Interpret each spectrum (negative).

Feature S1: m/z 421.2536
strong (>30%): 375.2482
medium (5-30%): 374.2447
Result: Tentative composition C22H34N3O5-. The selected precursor is its M+1 isotope peak.

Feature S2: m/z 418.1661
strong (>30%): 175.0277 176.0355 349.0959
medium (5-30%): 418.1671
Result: Tentative composition C25H24NO5-. Estimated probability 0.81.
Peak formulas, by exact mass: 175.0277: C9H5NO3-• | 176.0355: C9H6NO3- | 349.0959: C20H15NO5-• | 418.1671: C25H24NO5- precursor

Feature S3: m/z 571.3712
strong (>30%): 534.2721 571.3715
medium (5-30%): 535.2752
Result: Composition C28H51N4O8-; not identified further. A better scan would help confirm this. Some main peaks are unassigned, so the spectrum may be mixed.

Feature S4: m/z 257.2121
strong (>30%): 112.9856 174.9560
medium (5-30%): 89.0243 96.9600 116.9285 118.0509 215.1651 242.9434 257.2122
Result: Neutral losses: C3H6 to 215.1651. Fragments with one fitting formula: 89.0243 C3H5O3-. Often a marker: 89.0243 (lactate); isomers are possible. No confident formula. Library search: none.

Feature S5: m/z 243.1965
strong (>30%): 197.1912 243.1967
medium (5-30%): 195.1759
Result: Composition C14H27O3-; not identified further. Likely class: Fatty Acyls. Estimated probability 1.00.
Peak formulas, by exact mass: 195.1759: C13H23O- (CH4O2 lost) | 197.1912: C13H25O- (CH2O2 lost) | 243.1967: C14H27O3- precursor

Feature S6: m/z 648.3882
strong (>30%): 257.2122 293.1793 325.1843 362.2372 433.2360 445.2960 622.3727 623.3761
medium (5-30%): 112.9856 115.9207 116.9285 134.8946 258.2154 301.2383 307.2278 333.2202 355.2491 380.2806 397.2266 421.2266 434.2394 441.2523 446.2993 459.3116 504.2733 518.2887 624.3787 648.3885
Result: Tentative composition C32H59NO10P-.
Peak formulas, by exact mass: 257.2122: C15H29O3- | 293.1793: C20H23NO-• | 301.2383: C17H33O4- | 307.2278: C19H31O3- | 325.1843: C24H23N-• | 333.2202: C17H34O4P- | 355.2491: C20H35O5- | 380.2806: C22H38NO4- | 433.2360: C21H38O7P- | 504.2733: C24H43NO8P- | 518.2887: C25H45NO8P- | 622.3727: C30H57NO10P- (C2H2 lost) | 648.3885: C32H59NO10P- precursor

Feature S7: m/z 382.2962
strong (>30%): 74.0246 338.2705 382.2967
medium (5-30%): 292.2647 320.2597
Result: Likely the lipid FA 18:1 amide of threonine (C22H41NO4, [M-H]-). Estimated probability 0.79.
Peak formulas, by exact mass: 74.0246: C2H4NO2- | 292.2647: C19H34NO- (C3H6O3 lost) | 320.2597: C20H34NO2- (C2H6O2 lost) | 338.2705: C20H36NO3- (C2H4O lost) | 382.2967: C22H40NO4- precursor

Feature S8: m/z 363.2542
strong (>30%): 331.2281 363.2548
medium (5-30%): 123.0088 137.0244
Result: Likely formula C22H36O4 ([M-H]-, ion C22H35O4-). Estimated probability 0.75.
Peak formulas, by exact mass: 137.0244: C7H5O3- | 331.2281: C21H31O3- (CH4O lost) | 363.2548: C22H35O4- precursor

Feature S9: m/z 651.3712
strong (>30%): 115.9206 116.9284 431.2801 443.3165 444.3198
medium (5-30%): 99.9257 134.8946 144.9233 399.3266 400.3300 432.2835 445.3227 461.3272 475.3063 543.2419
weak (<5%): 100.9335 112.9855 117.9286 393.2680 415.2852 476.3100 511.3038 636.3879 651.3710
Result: A weak lead: PS 25:1;O, C31H58NO11P, [M-H]-. The selected precursor is its M+1 isotope peak. Estimated probability 0.56.

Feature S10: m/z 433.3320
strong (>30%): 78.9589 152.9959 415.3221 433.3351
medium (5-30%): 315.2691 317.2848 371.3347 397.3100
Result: Neutral losses: H2O to 415.3221, 2 H2O to 397.3100. No confident formula. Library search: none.

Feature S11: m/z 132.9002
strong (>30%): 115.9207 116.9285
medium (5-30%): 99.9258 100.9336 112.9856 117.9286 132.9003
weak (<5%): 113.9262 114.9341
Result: Reads as inorganic or metal-containing ion. Estimated probability 0.80.

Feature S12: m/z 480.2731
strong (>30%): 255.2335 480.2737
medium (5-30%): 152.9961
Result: Likely formula C22H44NO8P ([M-H]-, ion C22H43NO8P-). Likely class: Glycerophospholipids. Estimated probability 0.98.
Peak formulas, by exact mass: 152.9961: C3H6O5P- | 255.2335: C16H31O2- | 480.2737: C22H43NO8P- precursor
Ranked candidates for C22H44NO8P [M-H]-: CCCCCCCCCCCCCCCC(=O)OCC(O)COP(=O)(O)OCCNC=O (in silico), p=0.10 | CCCCCCCCCCCCCCCC(=O)OCC(COP(=O)(O)OCCN)OC=O (in silico), p=0.07 | something else, p=0.83

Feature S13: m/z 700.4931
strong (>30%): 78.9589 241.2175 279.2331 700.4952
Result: Tentative composition C38H71NO8P-.
Peak formulas, by exact mass: 78.9589: O3P- | 241.2175: C15H29O2- | 279.2331: C18H31O2- | 700.4952: C38H71NO8P- precursor

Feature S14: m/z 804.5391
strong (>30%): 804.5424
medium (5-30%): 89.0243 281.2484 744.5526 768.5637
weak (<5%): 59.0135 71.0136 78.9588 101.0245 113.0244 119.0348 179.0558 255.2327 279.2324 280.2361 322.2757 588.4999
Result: Likely the lipid HexCer 37:3;O4 (C43H79NO10, [M+Cl]-). Estimated probability 0.80.
Peak formulas, by exact mass: 59.0135: C2H3O2- | 71.0136: C3H3O2- | 78.9588: CClO2- | 89.0243: C3H5O3- | 101.0245: C4H5O3- | 113.0244: C5H5O3- | 119.0348: C4H7O4- | 179.0558: C6H11O6- | 255.2327: C16H31O2- | 279.2324: C18H31O2- | 281.2484: C18H33O2- | 322.2757: C20H36NO2- | 588.4999: C37H66NO4- | 768.5637: C43H78NO10- (HCl lost) | 804.5424: C43H79ClNO10- precursor

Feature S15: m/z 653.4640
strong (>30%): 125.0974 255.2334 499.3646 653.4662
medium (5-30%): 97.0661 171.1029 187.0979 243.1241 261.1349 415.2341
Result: Tentative composition C37H65O9-.
Peak formulas, by exact mass: 97.0661: C6H9O- | 125.0974: C8H13O- | 171.1029: C9H15O3- | 187.0979: C9H15O4- | 243.1241: C12H19O5- | 255.2334: C16H31O2- | 261.1349: C12H21O6- | 415.2341: C21H35O8- | 499.3646: C28H51O7- | 653.4662: C37H65O9- precursor

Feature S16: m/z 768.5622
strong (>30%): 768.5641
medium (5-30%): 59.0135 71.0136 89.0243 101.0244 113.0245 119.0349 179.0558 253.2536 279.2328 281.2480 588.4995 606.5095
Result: Likely formula C43H79NO10 ([M-H]-, ion C43H78NO10-). Estimated probability 0.99.
Peak formulas, by exact mass: 59.0135: C2H3O2- | 71.0136: C3H3O2- | 89.0243: C3H5O3- | 101.0244: C4H5O3- | 113.0245: C5H5O3- | 119.0349: C4H7O4- | 179.0558: C6H11O6- | 253.2536: C17H33O- | 279.2328: C18H31O2- | 281.2480: C18H33O2- | 588.4995: C37H66NO4- | 606.5095: C37H68NO5- | 768.5641: C43H78NO10- precursor

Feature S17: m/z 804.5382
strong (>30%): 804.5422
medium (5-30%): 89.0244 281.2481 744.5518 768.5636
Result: A weak lead: HexCer 37:3;O4, C43H79NO10, [M+Cl]-. This ion alone may not settle the call. Estimated probability 0.58.
Peak formulas, by exact mass: 89.0244: C3H5O3- | 281.2481: C18H33O2- | 768.5636: C43H78NO10- (HCl lost) | 804.5422: C43H79ClNO10- precursor

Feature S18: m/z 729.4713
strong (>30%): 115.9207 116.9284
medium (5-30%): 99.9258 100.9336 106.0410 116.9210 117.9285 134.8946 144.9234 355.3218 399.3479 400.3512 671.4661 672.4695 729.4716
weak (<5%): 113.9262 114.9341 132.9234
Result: Tentative composition C39H70O10P-. Some main peaks are unassigned, so the spectrum may be mixed.

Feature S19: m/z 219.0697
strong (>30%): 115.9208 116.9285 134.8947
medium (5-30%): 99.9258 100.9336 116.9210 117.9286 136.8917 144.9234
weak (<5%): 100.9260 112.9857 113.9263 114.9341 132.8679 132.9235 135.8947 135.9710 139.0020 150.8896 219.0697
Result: Composition C9H15O4S-; not identified further. A better scan would help confirm this. Some main peaks are unassigned, so the spectrum may be mixed.
